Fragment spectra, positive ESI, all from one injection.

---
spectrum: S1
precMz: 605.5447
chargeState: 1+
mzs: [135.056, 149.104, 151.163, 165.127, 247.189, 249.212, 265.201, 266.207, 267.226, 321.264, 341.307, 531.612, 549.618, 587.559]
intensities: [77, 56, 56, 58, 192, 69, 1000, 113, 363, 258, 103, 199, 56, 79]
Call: Ion formula C39H73O4+; adduct and structure open. This scan alone may not settle the call. Eluted at 66.7 min.

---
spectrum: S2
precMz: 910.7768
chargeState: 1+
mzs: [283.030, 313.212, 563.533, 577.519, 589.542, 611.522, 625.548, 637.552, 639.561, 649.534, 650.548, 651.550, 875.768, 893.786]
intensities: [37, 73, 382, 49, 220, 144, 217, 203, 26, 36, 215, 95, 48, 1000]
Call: Tentative composition C58H104NO6+. This scan alone may not settle the call. Eluted at 66.7 min.

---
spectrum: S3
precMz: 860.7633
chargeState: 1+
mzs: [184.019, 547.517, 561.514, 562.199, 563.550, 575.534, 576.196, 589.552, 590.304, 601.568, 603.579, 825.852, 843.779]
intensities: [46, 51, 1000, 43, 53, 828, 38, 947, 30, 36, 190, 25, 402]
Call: Tentative composition C54H102NO6+. Estimated probability 0.83. Eluted at 66.8 min.
Annotated peaks: 575.534 C38H71O3+; 589.552 C39H73O3+

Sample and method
Source: Homo sapiens
MS platform: LTQ Orbitrap Velos
Preparation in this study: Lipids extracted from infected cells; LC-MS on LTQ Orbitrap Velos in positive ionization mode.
This injection: method: lipidomics, positive ionization, LTQ Orbitrap Velos; material: cells; treatment: icSARS-CoV delta ORF6 mutant infection; dose: MOI 5; strain: 2B4; time: 48 h post-infection
Study: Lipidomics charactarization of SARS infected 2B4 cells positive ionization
Tags: proteomics
MassIVE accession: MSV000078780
